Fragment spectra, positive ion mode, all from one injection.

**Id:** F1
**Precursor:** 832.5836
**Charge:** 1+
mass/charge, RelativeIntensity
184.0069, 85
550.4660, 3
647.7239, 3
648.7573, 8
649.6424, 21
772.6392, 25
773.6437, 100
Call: Best ion formula, uncertain: C48H83NO8P+. A better scan would help confirm this. Some main peaks are unassigned, so the spectrum may be mixed. RT = 54.2 min

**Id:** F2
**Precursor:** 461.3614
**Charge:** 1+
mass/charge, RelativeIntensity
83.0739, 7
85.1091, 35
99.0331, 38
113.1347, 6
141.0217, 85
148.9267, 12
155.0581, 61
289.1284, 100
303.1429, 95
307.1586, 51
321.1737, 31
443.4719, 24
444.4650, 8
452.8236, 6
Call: Best ion formula, uncertain: C29H49O4+. A better scan would help confirm this. Some main peaks are unassigned, so the spectrum may be mixed. RT = 51.6 min

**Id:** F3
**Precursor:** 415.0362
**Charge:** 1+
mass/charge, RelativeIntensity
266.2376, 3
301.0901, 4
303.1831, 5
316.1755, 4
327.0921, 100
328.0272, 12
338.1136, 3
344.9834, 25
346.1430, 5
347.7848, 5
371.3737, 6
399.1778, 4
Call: Likely inorganic or metal-containing ion. A better scan would help confirm this. RT = 55.0 min

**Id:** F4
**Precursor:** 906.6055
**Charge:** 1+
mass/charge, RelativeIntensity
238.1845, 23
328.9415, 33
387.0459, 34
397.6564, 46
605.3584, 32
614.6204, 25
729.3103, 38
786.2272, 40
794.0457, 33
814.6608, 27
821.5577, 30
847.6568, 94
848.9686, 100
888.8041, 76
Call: Best ion formula, uncertain: C47H89NO13P+. Some main peaks are unassigned, so the spectrum may be mixed. RT = 51.4 min

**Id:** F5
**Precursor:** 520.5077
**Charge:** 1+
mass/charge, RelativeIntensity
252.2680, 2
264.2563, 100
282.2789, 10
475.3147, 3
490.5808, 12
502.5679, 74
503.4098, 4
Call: Best ion formula, uncertain: C34H66NO2+. Some main peaks are unassigned, so the spectrum may be mixed. RT = 51.8 min

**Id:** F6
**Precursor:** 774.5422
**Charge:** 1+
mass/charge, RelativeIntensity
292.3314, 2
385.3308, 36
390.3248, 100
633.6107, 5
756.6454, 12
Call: A weak lead: PE 40:6, C45H78NO8P, [M+H-H2O]+. RT = 54.8 min.
Peaks: 385.3308 = C23H45O4+

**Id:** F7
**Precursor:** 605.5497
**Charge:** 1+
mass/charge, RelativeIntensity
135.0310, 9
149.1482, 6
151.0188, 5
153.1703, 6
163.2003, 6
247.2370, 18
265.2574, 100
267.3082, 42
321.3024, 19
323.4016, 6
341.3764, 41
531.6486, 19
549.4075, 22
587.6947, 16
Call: Best ion formula, uncertain: C39H73O4+. Some main peaks are unassigned, so the spectrum may be mixed. RT = 52.7 min

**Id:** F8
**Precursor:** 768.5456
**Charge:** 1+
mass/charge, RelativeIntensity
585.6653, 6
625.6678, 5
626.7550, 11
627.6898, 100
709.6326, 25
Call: Best ion formula, uncertain: C43H77NO8P+. The selected precursor is its M+2 isotope peak. RT = 55.0 min

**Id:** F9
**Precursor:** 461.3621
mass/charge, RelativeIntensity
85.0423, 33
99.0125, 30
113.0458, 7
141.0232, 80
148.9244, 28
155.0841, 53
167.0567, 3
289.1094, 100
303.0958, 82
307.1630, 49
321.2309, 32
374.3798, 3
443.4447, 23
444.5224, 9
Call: Best ion formula, uncertain: C29H49O4+. A better scan would help confirm this. Some main peaks are unassigned, so the spectrum may be mixed. RT = 50.4 min

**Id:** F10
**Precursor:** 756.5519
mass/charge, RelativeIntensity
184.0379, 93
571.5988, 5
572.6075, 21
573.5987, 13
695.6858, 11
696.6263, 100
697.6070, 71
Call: Best ion formula, uncertain: C42H79NO8P+. Some main peaks are unassigned, so the spectrum may be mixed. RT = 53.4 min

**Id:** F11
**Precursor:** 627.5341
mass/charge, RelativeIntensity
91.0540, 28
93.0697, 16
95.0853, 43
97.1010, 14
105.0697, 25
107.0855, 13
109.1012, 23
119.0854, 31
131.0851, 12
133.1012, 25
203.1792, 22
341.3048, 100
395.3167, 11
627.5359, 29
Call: Best ion formula, uncertain: C41H71O4+. RT = 50.5 min.
Peaks: 627.5359 = precursor; 341.3048 = C21H41O3+; 203.1792 = C15H23+; 133.1012 = C10H13+; 131.0851 = C10H11+; 119.0854 = C9H11+; 109.1012 = C8H13+; 107.0855 = C8H11+; 105.0697 = C8H9+; 97.1010 = C7H13+; 95.0853 = C7H11+; 93.0697 = C7H9+; 91.0540 = C7H7+

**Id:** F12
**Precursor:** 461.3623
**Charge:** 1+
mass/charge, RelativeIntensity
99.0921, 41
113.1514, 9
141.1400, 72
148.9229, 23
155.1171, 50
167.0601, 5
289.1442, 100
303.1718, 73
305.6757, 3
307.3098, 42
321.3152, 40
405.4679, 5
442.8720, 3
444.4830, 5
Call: Composition C29H49O4+; not identified further. A better scan would help confirm this. Some main peaks are unassigned, so the spectrum may be mixed. RT = 52.9 min

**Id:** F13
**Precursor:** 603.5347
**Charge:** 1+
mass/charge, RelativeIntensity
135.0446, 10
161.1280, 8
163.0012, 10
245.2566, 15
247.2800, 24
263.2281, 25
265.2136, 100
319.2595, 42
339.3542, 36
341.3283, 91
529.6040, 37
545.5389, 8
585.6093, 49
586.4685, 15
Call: Composition C39H71O4+; not identified further. A better scan would help confirm this. Some main peaks are unassigned, so the spectrum may be mixed. RT = 50.5 min

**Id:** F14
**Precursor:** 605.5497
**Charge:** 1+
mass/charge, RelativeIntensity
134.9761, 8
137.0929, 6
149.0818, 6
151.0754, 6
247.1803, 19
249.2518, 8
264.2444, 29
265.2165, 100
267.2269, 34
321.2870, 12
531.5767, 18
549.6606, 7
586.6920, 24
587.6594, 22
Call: Best ion formula, uncertain: C39H73O4+. RT = 53.8 min.
Peaks: 265.2165 = C17H29O2+; 151.0754 = C9H11O2+

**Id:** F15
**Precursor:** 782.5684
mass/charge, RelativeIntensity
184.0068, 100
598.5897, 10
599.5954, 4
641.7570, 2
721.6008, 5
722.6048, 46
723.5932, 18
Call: Best ion formula, uncertain: C44H81NO8P+. RT = 54.8 min.
Peaks: 598.5897 = C41H76NO+

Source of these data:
Organism or sample type: Homo sapiens
MS platform: LTQ Orbitrap Velos
Preparation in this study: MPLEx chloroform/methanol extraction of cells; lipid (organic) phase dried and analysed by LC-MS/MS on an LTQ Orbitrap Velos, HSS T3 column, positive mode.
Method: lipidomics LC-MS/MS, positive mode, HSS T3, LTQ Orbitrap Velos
Time: 12 h
Treatment: mock infection (no virus)
Material: primary lung fibroblasts
Study: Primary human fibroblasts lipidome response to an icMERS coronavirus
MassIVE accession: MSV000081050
